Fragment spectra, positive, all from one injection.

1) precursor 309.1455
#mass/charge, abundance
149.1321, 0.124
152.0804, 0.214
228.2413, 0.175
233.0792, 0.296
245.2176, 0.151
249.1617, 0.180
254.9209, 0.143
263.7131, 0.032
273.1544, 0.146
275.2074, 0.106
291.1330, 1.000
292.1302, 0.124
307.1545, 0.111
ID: Tentative formulas, best first: C13H26O6P+ (32% of fragment height); C15H21N2O5+ (34% of fragment height); C18H22NaO3+ (40% of fragment height). The first would be C13H25O6P as [M+H]+. Under C13H26O6P+: main product ions: 291.1330 C13H24O5P+, 149.1321 C11H17+. RT 3.2 min.

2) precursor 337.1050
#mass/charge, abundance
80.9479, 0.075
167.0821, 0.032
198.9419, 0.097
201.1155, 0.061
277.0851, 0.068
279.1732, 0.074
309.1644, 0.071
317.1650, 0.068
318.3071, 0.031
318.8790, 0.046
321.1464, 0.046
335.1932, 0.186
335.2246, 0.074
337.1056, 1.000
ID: Ion formula probably C18H18NaO5+. Another ion of the same compound would help confirm this. RT 3.2 min.

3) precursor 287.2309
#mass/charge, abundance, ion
125.0957, 0.030, 
184.1700, 1.000, C11H22NO+ from *CCCNC(=O)CCCCCCC
185.1718, 0.146, 
191.9956, 0.027, 
285.2797, 0.037, 
287.2327, 0.235, C15H31N2O3+ precursor
ID: [M+H]+ of C15H30N2O3, probably carboxymethyl-dimethyl-[3-(octanoylamino)propyl]azanium, CCCCCCCC(=O)NCCC[N+](C)(C)CC(=O)[O-]. RT 3.2 min.
Candidates for C15H30N2O3 [M+H]+, with the chance of each: 0.80 carboxymethyl-dimethyl-[3-(octanoylamino)propyl]azanium, CCCCCCCC(=O)NCCC[N+](C)(C)CC(=O)[O-]; 0.20 none of these

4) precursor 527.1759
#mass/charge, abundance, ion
153.0655, 0.042, 
171.1109, 0.031, 
181.0493, 1.000, C9H9O4+
182.0534, 0.051, 
185.0814, 0.198, C9H13O4+
199.0611, 0.101, C9H11O5+
225.0708, 0.030, 
265.1152, 0.029, 
293.1046, 0.029, 
322.1464, 0.026, 
325.0902, 0.029, 
343.1070, 0.170, 
344.1066, 0.063, 
487.2450, 0.036, 
ID: Tentatively COc1cc(C(=O)OCC2OC(Oc3cc(OC)c(OC)c(OC)c3)C(O)C(O)C2O)cc(OC)c1O or a related isomer (C24H30O13, [M+H]+). Likely class: Tannins. RT 3.2 min.
Candidates for C24H30O13 [M+H]+, with the chance of each: 0.12 COc1cc(C(=O)OCC2OC(Oc3cc(OC)c(OC)c(OC)c3)C(O)C(O)C2O)cc(OC)c1O; 0.04 COc1cc(OC)c(OC2OC(COC(=O)c3cc(OC)c(O)c(OC)c3)C(O)C(O)C2O)c(OC)c1 (in silico); 0.84 none of these

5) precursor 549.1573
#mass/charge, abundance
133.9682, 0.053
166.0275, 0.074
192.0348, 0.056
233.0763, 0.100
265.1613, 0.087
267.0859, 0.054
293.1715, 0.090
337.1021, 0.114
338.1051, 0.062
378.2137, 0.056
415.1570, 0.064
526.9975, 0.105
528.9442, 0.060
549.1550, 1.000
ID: Ion formula probably C24H30NaO13+. A better scan would help confirm this. RT 3.2 min.

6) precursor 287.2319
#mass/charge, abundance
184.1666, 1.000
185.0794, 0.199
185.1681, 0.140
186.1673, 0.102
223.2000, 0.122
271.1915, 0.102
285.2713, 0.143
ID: Ion formula probably C15H31N2O3+. A better scan would help confirm this. Much of the strong signal is not assigned to this ion. RT 3.3 min.

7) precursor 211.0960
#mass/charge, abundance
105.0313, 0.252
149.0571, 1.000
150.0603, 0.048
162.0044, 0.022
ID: The ion is C11H15O4+. A better scan would help confirm this. Much of the strong signal is not assigned to this ion. RT 3.3 min.

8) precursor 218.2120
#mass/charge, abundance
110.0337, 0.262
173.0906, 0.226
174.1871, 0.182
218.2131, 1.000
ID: Ion formula probably C12H28NO2+. RT 3.4 min.

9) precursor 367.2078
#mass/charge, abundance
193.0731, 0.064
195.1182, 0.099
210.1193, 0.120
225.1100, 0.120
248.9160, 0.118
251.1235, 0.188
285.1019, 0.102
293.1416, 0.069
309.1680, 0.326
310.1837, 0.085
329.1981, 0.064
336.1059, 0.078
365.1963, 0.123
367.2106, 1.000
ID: Ion formula probably C18H32NaO6+. A better scan would help confirm this. RT 3.4 min.

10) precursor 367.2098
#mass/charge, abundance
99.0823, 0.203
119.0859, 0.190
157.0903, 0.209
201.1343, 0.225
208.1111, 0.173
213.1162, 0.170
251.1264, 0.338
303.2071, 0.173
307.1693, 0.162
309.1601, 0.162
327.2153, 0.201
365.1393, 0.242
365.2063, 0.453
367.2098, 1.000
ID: Ion formula probably C18H32NaO6+. A better scan would help confirm this. Much of the strong signal is not assigned to this ion. RT 3.4 min.

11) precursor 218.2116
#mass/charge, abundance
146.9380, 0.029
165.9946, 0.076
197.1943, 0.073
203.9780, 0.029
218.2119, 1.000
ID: Ion formula probably C12H28NO2+. RT 3.4 min.

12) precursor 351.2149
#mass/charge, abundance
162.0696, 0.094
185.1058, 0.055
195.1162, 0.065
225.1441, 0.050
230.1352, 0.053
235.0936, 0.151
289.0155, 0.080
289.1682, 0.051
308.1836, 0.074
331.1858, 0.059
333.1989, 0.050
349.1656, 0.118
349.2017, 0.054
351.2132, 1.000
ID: Ion formula probably C20H31O5+. A better scan would help confirm this. RT 3.4 min.

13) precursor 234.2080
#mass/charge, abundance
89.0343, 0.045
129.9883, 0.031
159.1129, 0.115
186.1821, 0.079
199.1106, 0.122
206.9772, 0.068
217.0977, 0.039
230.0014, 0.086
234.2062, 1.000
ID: Ion formula probably C12H28NO3+. A better scan would help confirm this. RT 3.4 min.

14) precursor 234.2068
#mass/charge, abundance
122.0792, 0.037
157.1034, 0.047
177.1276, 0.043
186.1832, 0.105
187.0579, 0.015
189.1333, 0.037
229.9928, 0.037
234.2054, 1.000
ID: The ion is C12H28NO3+. A better scan would help confirm this. RT 3.4 min.

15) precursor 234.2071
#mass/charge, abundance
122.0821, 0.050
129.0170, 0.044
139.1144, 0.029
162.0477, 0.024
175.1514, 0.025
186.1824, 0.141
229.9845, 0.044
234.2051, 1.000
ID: The ion is C12H28NO3+. A better scan would help confirm this. RT 3.5 min.

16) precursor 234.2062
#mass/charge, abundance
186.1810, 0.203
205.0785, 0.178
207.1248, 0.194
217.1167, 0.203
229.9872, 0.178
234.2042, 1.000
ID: Ion formula probably C12H28NO3+. RT 3.6 min.

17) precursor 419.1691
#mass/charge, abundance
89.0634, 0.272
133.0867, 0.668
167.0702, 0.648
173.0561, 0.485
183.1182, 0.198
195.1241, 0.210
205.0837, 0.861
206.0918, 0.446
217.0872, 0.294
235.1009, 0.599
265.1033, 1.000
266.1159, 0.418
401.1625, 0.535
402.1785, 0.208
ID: The ion is C22H27O8+. A better scan would help confirm this. Much of the strong signal is not assigned to this ion. RT 3.6 min.

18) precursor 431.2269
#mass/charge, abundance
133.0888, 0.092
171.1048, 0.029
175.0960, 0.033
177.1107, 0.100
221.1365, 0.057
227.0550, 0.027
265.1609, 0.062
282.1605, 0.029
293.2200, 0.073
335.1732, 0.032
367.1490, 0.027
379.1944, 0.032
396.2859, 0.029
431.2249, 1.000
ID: Ion formula probably C19H36NaO9+. Another ion of the same compound would help confirm this. RT 3.7 min.

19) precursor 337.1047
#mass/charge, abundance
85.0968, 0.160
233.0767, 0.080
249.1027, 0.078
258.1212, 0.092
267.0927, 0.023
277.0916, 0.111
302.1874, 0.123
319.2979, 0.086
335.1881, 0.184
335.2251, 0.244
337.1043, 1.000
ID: Ion formula probably C18H18NaO5+. Another ion of the same compound would help confirm this. RT 3.7 min.

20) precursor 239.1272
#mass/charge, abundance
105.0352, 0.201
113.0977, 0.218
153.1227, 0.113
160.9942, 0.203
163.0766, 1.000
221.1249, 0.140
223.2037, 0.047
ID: The ion is C13H19O4+. A better scan would help confirm this. RT 4.0 min.

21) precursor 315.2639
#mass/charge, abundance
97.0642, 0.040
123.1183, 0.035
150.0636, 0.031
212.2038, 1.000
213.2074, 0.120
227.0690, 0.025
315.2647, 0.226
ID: Ion formula probably C17H35N2O3+. A better scan would help confirm this. Much of the strong signal is not assigned to this ion. RT 4.1 min.

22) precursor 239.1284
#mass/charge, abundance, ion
105.0304, 0.071, 
122.1055, 0.132, 
163.0745, 1.000, C10H11O2+ (loss of C3H8O2)
164.0724, 0.041, 
166.0888, 0.098, 
ID: Ion C13H19O4+, likely [M+H]+ of C13H18O4; structure open. Likely class: Benzene and substituted derivatives. A better scan would help confirm this. RT 4.1 min.
Candidates for C13H18O4 [M+H]+, with the chance of each: 0.30 1-(2-hydroxypropoxy)propan-2-yl benzoate, CC(O)COCC(C)OC(=O)c1ccccc1; 0.11 3-(3-hydroxypropoxy)propyl benzoate, O=C(OCCCOCCCO)c1ccccc1; 0.05 2-(2-hydroxypropoxy)propyl benzoate, CC(O)COC(C)COC(=O)c1ccccc1; 0.05 1-(1-hydroxypropan-2-yloxy)propan-2-yl benzoate, CC(CO)OCC(C)OC(=O)c1ccccc1; 0.03 2-(1-hydroxypropan-2-yloxy)propyl benzoate, CC(CO)OC(C)COC(=O)c1ccccc1; 0.46 none of these

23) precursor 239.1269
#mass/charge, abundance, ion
105.0340, 0.181, C7H5O+
117.0953, 0.373, 
123.1176, 0.153, C9H15+
137.1329, 0.099, C10H17+
163.0760, 1.000, C10H11O2+ (loss of C3H8O2)
181.0876, 0.197, 
200.2038, 0.121, 
223.2092, 0.189, 
ID: Ion C13H19O4+, likely [M+H]+ of C13H18O4; structure open. Likely class: Benzene and substituted derivatives. RT 4.1 min.
Candidates for C13H18O4 [M+H]+, with the chance of each: 0.36 1-(2-hydroxypropoxy)propan-2-yl benzoate, CC(O)COCC(C)OC(=O)c1ccccc1; 0.07 1-(1-hydroxypropan-2-yloxy)propan-2-yl benzoate, CC(CO)OCC(C)OC(=O)c1ccccc1; 0.57 none of these

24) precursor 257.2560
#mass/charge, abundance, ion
103.0717, 0.045, 
155.1372, 0.038, 
212.2003, 0.390, C13H26NO+ (loss of C2H7N)
213.2070, 0.024, 
220.2215, 0.036, 
238.2240, 0.036, 
257.2570, 1.000, C15H33N2O+ precursor
ID: [M+H]+ of C15H32N2O; best candidate, uncertain: N-[3-(dimethylamino)propyl]decanamide, CCCCCCCCCC(=O)NCCCN(C)C. A better scan would help confirm this. RT 4.2 min.
Candidates for C15H32N2O [M+H]+, with the chance of each: 0.61 N-[3-(dimethylamino)propyl]decanamide, CCCCCCCCCC(=O)NCCCN(C)C; 0.39 none of these

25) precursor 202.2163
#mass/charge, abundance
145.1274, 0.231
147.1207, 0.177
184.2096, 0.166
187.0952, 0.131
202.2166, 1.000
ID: Ion formula probably C12H28NO+. RT 4.3 min.

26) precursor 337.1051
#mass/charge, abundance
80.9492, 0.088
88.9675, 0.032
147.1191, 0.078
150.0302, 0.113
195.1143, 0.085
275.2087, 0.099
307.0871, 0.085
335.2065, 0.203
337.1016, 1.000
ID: Ion formula probably C18H18NaO5+. Another ion of the same compound would help confirm this. RT 4.3 min.

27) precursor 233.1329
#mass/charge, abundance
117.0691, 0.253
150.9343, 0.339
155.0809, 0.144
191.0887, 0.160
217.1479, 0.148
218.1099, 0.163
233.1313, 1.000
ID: The ion is C18H17+. A better scan would help confirm this. RT 4.3 min.

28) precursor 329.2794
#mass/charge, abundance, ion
86.0953, 0.030, 
101.0055, 0.053, 
125.0944, 0.066, 
169.1545, 0.072, 
194.9185, 0.033, 
226.2161, 1.000, C14H28NO+
227.2222, 0.127, 
228.2217, 0.059, 
245.1487, 0.029, 
287.1482, 0.031, 
294.2098, 0.041, 
311.1821, 0.034, 
317.1913, 0.031, 
329.2746, 0.153, 
ID: Ion C18H37N2O3+, likely [M+H]+ of C18H36N2O3; structure open. A better scan would help confirm this. RT 4.4 min.

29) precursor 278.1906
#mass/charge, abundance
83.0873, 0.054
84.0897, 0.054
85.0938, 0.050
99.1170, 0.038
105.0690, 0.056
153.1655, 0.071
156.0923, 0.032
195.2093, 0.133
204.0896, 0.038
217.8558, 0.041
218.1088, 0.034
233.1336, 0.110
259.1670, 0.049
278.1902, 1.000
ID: The ion is C20H24N+. A better scan would help confirm this. RT 4.4 min.

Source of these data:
Organism: Homo sapiens
MS platform: maXis
Preparation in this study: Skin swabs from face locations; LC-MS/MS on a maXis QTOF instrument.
Sample: treatment: Colgate facial cleanser; time: day 14, 0 hours after use; material: facial skin swab
Project: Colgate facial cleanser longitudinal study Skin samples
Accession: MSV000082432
